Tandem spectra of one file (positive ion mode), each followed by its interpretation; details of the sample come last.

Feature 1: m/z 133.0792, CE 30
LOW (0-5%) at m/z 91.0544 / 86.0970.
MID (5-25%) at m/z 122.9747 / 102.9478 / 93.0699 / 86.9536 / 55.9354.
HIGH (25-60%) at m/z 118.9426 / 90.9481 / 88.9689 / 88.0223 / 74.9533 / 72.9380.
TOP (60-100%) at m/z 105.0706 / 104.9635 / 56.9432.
Tentative composition C5H13N2S+. Much of the strong signal is not assigned to this ion. The spectrum may be mixed. RT 395 s.

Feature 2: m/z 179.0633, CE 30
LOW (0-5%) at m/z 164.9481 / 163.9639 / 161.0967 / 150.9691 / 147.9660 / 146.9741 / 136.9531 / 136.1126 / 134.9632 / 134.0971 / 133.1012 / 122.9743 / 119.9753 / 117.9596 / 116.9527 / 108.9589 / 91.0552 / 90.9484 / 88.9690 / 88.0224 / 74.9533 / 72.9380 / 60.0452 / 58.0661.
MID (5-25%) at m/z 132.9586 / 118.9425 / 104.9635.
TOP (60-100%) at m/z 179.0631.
Reads as inorganic or metal-containing ion. Confidence 0.80. RT 398 s.

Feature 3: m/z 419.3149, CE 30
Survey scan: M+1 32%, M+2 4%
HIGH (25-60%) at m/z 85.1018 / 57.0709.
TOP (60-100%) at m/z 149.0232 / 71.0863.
Formula candidates: C26H43O4+ (score 0.87, explains 63%). The first would be C26H42O4 as [M+H]+. Assuming C26H43O4+: peaks explained: 149.0232 C8H5O3+, 85.1018 C6H13+, 71.0863 C5H11+, 57.0709 C4H9+. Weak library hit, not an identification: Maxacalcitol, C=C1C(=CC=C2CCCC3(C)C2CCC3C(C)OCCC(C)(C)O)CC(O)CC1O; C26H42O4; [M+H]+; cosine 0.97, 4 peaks. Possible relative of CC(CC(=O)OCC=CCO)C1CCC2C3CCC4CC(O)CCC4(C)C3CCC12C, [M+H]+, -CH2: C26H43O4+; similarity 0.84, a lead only. RT 397 s.

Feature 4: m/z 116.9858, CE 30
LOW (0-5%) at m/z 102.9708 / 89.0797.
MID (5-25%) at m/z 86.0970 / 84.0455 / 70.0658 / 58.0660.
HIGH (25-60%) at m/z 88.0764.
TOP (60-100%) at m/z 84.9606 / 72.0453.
Neutral losses: CH4O to 84.9606. RT 396 s.

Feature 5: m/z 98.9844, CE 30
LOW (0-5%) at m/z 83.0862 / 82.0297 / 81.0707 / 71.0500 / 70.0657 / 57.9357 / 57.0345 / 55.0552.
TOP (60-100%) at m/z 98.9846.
No annotation. RT 397 s.

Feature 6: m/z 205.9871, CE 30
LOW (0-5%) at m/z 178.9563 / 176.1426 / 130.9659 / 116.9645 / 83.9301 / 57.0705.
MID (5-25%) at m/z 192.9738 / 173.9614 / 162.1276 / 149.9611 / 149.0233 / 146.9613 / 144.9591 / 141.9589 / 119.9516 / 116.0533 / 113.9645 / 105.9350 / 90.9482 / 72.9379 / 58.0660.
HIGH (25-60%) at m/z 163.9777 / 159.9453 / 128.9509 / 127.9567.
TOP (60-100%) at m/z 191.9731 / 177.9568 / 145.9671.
Reads as inorganic or metal-containing ion. Confidence 0.80. RT 397 s.

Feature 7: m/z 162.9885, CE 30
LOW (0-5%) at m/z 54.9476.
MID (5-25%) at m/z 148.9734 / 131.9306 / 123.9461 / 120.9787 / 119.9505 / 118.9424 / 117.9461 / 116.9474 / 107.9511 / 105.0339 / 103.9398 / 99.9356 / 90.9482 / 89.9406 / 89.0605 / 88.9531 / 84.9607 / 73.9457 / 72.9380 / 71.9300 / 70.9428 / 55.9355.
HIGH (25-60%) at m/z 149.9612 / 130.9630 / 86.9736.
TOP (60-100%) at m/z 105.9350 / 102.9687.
Reads as inorganic or metal-containing ion. Confidence 0.80. RT 396 s.

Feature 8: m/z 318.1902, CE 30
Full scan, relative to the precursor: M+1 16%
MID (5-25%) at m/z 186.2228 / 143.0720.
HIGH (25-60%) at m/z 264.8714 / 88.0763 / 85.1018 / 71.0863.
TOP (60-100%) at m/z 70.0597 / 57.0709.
Tentative composition C15H28NO6+. A better scan would help confirm this. Confidence 0.85. RT 396 s.
Annotated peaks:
  186.2228 C12H28N+
  88.0763 C4H10NO+
  85.1018 C6H13+
  71.0863 C5H11+
  57.0709 C4H9+

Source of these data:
Sample origin: Homo sapiens
Acquired on: Agilent 6545 QTOF
Material: breast cancer cells
Extract: 80% methanol
Genotype: KDM2B knockdown (shKDM2B)
Strain: MDA-MB-231
Run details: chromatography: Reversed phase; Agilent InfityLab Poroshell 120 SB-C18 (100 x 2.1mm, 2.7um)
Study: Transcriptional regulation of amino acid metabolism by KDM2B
